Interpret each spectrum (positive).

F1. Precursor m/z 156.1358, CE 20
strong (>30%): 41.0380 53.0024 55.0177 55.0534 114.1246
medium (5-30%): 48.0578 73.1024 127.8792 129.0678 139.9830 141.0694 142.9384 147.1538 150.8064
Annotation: Composition C9H18NO+; not identified further. This scan alone may not settle the call. Estimated probability 0.91. RT 9.8 min.
Annotated peaks: 41.0380 C3H5+ loss of C6H13NO; 53.0024 C3HO+ loss of C6H17N; 55.0177 C3H3O+ loss of C6H15N; 55.0534 C4H7+ loss of C5H11NO; 73.1024 C5H13+ loss of C4H5NO

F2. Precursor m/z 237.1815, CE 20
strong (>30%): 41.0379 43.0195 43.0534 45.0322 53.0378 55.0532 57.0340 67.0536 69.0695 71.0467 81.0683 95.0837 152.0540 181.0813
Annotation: Tentative composition C15H25O2+. Estimated probability 0.69. RT 9.8 min.
Annotated peaks: 41.0379 C3H5+ loss of C12H20O2; 43.0195 C2H3O+ loss of C13H22O; 43.0534 C3H7+ loss of C12H18O2; 45.0322 C2H5O+ loss of C13H20O; 53.0378 C4H5+ loss of C11H20O2; 55.0532 C4H7+ loss of C11H18O2; 57.0340 C3H5O+ loss of C12H20O; 67.0536 C5H7+ loss of C10H18O2; 69.0695 C5H9+ loss of C10H16O2; 81.0683 C6H9+ loss of C9H16O2; 95.0837 C7H11+ loss of C8H14O2

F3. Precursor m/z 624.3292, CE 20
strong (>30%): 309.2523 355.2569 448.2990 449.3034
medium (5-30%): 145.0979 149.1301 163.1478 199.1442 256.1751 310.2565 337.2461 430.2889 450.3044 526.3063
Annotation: Ion C32H50NO11+, likely [M+H]+ of C32H49NO11; structure open. Likely class: Steroids and steroid derivatives. This scan alone may not settle the call. Estimated probability 0.85. RT 9.8 min.
Possible structures for C32H49NO11 [M+H]+ (probability): CC(CCC(=O)NCC(=O)O)C1CCC2C3CCC4CC(OC(=O)C(O)C(O)C(O)C(O)C=O)CCC4(C)C3CC(=O)C12C (in silico): 10%; CC(CCC(=O)NCC(=O)O)C1CCC2C3CCC4CC(OC5OC(C(=O)O)C(O)C(O)C5O)CCC4(C)C3CC(=O)C12C (in silico): 3%; other: 87%
Annotated peaks: 149.1301 C11H17+; 163.1478 C12H19+; 448.2990 C26H42NO5+ loss of C6H8O6

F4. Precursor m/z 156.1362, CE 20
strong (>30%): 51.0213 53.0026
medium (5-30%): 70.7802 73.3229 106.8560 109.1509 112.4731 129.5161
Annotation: Composition C9H18NO+; not identified further. This scan alone may not settle the call. Estimated probability 0.97. RT 9.8 min.
Annotated peaks: 51.0213 C4H3+ loss of C5H15NO; 53.0026 C3HO+ loss of C6H17N

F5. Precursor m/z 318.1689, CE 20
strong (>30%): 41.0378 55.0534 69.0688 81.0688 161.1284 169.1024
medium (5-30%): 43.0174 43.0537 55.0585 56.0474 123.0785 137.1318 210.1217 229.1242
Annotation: Tentative composition C18H24NO4+. This scan alone may not settle the call. Estimated probability 0.73. RT 9.8 min.
Annotated peaks: 41.0378 C3H5+; 43.0174 C2H3O+; 43.0537 C3H7+; 55.0534 C4H7+; 56.0474 C3H6N+; 69.0688 C5H9+; 81.0688 C6H9+; 123.0785 C8H11O+ loss of C10H13NO3; 137.1318 C10H17+ loss of C8H7NO4

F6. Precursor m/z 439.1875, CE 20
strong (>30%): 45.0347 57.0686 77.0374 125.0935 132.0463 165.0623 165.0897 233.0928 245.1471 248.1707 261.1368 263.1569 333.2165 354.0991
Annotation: Mass differences fit C6H8O6 to 263.1569. By mass alone: 57.0686 C4H9+, 45.0347 C2H5O+. Tentative formulas, best first: C21H31N2O6S+, score 0.11. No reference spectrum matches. RT 9.8 min.

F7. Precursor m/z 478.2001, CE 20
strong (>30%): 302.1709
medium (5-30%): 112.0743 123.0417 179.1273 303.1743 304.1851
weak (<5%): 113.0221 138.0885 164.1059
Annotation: Tentative composition C24H32NO9+. Estimated probability 0.58. RT 9.8 min.
Annotated peaks: 112.0743 C6H10NO+; 123.0417 C7H7O2+; 179.1273 C8H19O4+

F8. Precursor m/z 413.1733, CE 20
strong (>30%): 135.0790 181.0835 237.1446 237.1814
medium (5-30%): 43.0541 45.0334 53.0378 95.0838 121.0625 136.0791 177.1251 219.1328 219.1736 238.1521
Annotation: Mass differences fit C6H8O6 to 237.1446. By mass alone: 45.0334 C2H5O+, 43.0541 C3H7+. Tentative formulas, best first: C15H29N2O11+, score 0.28. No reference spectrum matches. RT 9.8 min.

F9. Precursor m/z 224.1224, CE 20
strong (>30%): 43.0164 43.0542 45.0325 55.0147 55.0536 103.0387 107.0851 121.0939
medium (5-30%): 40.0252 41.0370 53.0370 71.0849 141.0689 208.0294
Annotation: By mass alone: 71.0849 C5H11+, 55.0536 C4H7+, 45.0325 C2H5O+, 43.0542 C3H7+, 43.0164 C2H3O+, 41.0370 C3H5+. No confident formula. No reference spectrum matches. RT 9.8 min.

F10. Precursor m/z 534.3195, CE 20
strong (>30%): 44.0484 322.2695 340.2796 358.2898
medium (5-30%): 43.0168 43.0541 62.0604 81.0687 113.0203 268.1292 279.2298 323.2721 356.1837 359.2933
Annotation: Mass differences fit C6H8O6 to 358.2898. By mass alone: 62.0604 C2H8NO+, 44.0484 C2H6N+, 43.0541 C3H7+, 43.0168 C2H3O+. No confident formula. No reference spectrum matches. RT 9.8 min.

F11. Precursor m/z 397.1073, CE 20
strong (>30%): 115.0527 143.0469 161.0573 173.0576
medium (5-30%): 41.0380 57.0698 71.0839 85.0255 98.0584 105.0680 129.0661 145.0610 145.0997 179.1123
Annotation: Tentative composition C16H22NaO10+. The call may need more than this one scan. Estimated probability 0.60. RT 9.8 min.
Annotated peaks: 41.0380 C3H5+; 57.0698 C4H9+; 71.0839 C5H11+; 85.0255 C2H6NaO2+; 145.0610 C8H10NaO+

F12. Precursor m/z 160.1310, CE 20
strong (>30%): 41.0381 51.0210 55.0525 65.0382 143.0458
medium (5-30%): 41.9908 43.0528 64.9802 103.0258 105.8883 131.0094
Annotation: Tentative composition C8H18NO2+. Estimated probability 0.88. RT 9.9 min.
Annotated peaks: 41.0381 C3H5+ loss of C5H13NO2; 43.0528 C3H7+ loss of C5H11NO2; 51.0210 C4H3+ loss of C4H15NO2; 55.0525 C4H7+ loss of C4H11NO2; 65.0382 C5H5+ loss of C3H13NO2

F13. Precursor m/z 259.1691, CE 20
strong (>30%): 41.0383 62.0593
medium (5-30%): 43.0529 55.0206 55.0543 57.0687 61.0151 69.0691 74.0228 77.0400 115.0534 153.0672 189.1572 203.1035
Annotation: By mass alone: 69.0691 C5H9+, 57.0687 C4H9+, 55.0543 C4H7+, 43.0529 C3H7+, 41.0383 C3H5+. No confident formula. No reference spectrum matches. RT 9.9 min.

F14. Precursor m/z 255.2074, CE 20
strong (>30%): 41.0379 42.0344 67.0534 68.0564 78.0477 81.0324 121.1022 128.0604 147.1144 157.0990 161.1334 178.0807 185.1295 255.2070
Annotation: Tentative composition C19H27+. May be an in-source fragment. Estimated probability 0.69. RT 9.9 min.
Annotated peaks: 41.0379 C3H5+; 67.0534 C5H7+ loss of C14H20; 121.1022 C9H13+ loss of C10H14; 147.1144 C11H15+ loss of C8H12; 157.0990 C12H13+ loss of C7H14; 161.1334 C12H17+ loss of C7H10; 185.1295 C14H17+ loss of C5H10; 255.2070 C19H27+ (precursor)

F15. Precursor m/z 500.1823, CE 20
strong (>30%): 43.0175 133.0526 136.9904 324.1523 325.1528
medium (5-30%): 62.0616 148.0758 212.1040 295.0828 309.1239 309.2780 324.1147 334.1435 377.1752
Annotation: Mass differences fit C6H8O6 to 324.1523. By mass alone: 62.0616 C2H8NO+, 43.0175 C2H3O+. No confident formula. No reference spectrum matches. RT 9.9 min.

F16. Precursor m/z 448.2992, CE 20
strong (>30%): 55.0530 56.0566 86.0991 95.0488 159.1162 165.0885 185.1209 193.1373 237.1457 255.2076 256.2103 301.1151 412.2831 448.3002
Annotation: Tentative composition C26H42NO5+. This scan alone may not settle the call. Estimated probability 0.87. RT 9.9 min.
Annotated peaks: 55.0530 C4H7+; 95.0488 C6H7O+; 159.1162 C12H15+; 165.0885 C10H13O2+; 237.1457 C14H21O3+; 255.2076 C19H27+ loss of C7H15NO5; 412.2831 C26H38NO3+ loss of 2 H2O; 448.3002 C26H42NO5+ (precursor)

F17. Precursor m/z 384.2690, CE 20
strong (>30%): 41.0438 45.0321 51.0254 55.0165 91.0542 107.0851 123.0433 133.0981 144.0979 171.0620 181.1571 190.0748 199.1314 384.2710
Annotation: Tentative composition C21H38NO5+. This scan alone may not settle the call. Some main peaks are unassigned, so the spectrum may be mixed. RT 9.9 min.

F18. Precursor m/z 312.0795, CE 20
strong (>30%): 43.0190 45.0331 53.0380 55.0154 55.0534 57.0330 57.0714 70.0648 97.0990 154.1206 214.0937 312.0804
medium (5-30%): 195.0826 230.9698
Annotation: Ion C15H15NNaO5+, likely [M+Na]+ of C15H15NO5; structure open. Likely class: Carboxylic acids and derivatives. This ion alone may not settle the call. Estimated probability 0.83. RT 9.9 min.
Annotated peaks: 43.0190 C2H3O+; 45.0331 C2H5O+; 53.0380 C4H5+; 55.0154 CH4NaO+; 55.0534 C4H7+; 57.0330 C3H5O+; 57.0714 C4H9+; 70.0648 C4H8N+; 312.0804 C15H15NNaO5+ (precursor)

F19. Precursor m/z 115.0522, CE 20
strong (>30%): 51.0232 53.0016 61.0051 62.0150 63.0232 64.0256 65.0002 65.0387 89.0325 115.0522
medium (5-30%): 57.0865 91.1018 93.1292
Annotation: Composition C9H7+; not identified further. This scan alone may not settle the call. Estimated probability 0.98. RT 9.9 min.
Annotated peaks: 51.0232 C4H3+ loss of C5H4; 63.0232 C5H3+ loss of C4H4; 65.0387 C5H5+ loss of C4H2; 115.0522 C9H7+ (precursor)

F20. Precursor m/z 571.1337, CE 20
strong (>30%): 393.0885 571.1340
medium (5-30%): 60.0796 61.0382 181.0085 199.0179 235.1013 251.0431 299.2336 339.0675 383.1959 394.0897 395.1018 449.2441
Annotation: Tentative composition C26H28NaO13+. This scan alone may not settle the call. Estimated probability 0.77. RT 9.9 min.
Annotated peaks: 181.0085 C6H6NaO5+; 393.0885 C20H18NaO7+ loss of C6H10O6; 571.1340 C26H28NaO13+ (precursor)

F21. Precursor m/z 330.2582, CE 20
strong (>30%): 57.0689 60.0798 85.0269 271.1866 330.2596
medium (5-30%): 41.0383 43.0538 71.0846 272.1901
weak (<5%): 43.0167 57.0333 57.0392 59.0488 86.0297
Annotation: A weak lead: CAR 11:0, C18H35NO4, [M+H]+. Estimated probability 0.70. RT 9.9 min.
Annotated peaks: 41.0383 C3H5+; 43.0167 C2H3O+; 43.0538 C3H7+; 57.0333 C3H5O+; 57.0689 C4H9+; 59.0488 C3H7O+; 60.0798 C3H10N+; 71.0846 C5H11+; 85.0269 C4H5O2+; 271.1866 C15H27O4+ loss of C3H9N; 330.2596 C18H36NO4+ (precursor)

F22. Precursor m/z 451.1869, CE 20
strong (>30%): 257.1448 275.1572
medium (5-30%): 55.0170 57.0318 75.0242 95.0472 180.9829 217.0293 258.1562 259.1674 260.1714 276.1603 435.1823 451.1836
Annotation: Tentative composition C21H32NaO9+. This scan alone may not settle the call. Estimated probability 0.79. RT 9.9 min.
Annotated peaks: 57.0318 C3H5O+; 275.1572 C15H24NaO3+ loss of C6H8O6

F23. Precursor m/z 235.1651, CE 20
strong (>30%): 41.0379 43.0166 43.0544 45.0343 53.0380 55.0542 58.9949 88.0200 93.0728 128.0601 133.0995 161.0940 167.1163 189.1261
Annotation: Composition C15H23O2+; not identified further. This scan alone may not settle the call. Estimated probability 0.95. RT 9.9 min.
Annotated peaks: 41.0379 C3H5+ loss of C12H18O2; 43.0166 C2H3O+ loss of C13H20O; 43.0544 C3H7+ loss of C12H16O2; 45.0343 C2H5O+ loss of C13H18O; 53.0380 C4H5+ loss of C11H18O2; 55.0542 C4H7+ loss of C11H16O2; 133.0995 C10H13+ loss of C5H10O2; 161.0940 C11H13O+ loss of C4H10O; 189.1261 C13H17O+ loss of C2H6O

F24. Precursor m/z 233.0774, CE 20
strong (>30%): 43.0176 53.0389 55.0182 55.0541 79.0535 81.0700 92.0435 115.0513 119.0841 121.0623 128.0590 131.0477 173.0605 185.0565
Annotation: Tentative composition C11H14NaO4+. This scan alone may not settle the call. Estimated probability 0.85. RT 9.9 min.
Annotated peaks: 43.0176 C2H3O+ loss of C9H11NaO3; 53.0389 C4H5+ loss of C7H9NaO4; 55.0182 C3H3O+ loss of C8H11NaO3; 55.0541 C4H7+ loss of C7H7NaO4; 79.0535 C6H7+ loss of C5H7NaO4; 81.0700 C6H9+ loss of C5H5NaO4; 173.0605 C11H9O2+ loss of H5NaO2; 185.0565 C10H10NaO2+ loss of CH4O2

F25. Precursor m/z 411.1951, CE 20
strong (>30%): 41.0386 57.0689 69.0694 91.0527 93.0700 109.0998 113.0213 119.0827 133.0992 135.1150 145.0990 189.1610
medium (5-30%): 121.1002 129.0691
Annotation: Tentative composition C21H31O8+. This scan alone may not settle the call. Estimated probability 0.72. RT 9.9 min.
Annotated peaks: 41.0386 C3H5+; 57.0689 C4H9+; 69.0694 C5H9+; 91.0527 C7H7+; 93.0700 C7H9+; 109.0998 C8H13+; 113.0213 C5H5O3+; 121.1002 C9H13+; 129.0691 C10H9+; 133.0992 C10H13+; 135.1150 C10H15+; 145.0990 C11H13+; 189.1610 C14H21+

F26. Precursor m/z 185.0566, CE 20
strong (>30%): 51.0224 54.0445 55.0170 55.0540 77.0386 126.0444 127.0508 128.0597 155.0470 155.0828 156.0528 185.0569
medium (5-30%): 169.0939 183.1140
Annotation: Tentative composition C12H9O2+. This scan alone may not settle the call. Estimated probability 0.80. RT 10.0 min.
Annotated peaks: 51.0224 C4H3+ loss of C8H6O2; 55.0170 C3H3O+ loss of C9H6O; 77.0386 C6H5+ loss of C6H4O2; 155.0470 C11H7O+ loss of CH2O; 185.0569 C12H9O2+ (precursor)

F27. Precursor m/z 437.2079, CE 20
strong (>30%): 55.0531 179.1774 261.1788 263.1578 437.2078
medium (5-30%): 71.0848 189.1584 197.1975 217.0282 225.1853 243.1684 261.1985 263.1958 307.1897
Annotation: Mass differences fit C6H8O6 to 261.1788. By mass alone: 71.0848 C5H11+, 55.0531 C4H7+. No confident formula. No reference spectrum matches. RT 10.0 min.

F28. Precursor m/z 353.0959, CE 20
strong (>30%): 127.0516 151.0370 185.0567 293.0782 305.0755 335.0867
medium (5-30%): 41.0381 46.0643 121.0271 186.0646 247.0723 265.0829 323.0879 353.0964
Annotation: Tentative composition C20H17O6+. This scan alone may not settle the call. Estimated probability 0.82. RT 10.0 min.
Annotated peaks: 41.0381 C3H5+; 121.0271 C7H5O2+; 151.0370 C8H7O3+; 185.0567 C12H9O2+ loss of C8H8O4; 247.0723 C17H11O2+ loss of C3H6O4; 265.0829 C17H13O3+ loss of C3H4O3; 293.0782 C18H13O4+ loss of C2H4O2; 323.0879 C19H15O5+ loss of CH2O; 335.0867 C20H15O5+ loss of H2O; 353.0964 C20H17O6+ (precursor)

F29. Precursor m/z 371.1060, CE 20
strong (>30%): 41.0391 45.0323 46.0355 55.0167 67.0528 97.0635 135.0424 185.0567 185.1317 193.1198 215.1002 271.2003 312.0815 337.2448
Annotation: By mass alone: 55.0167 C3H3O+, 45.0323 C2H5O+, 41.0391 C3H5+. Tentative formulas, best first: C15H19N2O9+, score 0.27. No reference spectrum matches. RT 10.0 min.

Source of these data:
Organism or sample type: Homo sapiens
MS platform: Bruker TIMS tof MS
Material: urine
Extract: untreated raw urine
Sample: sample source: Urine; factor: Metabolite peak Area
Data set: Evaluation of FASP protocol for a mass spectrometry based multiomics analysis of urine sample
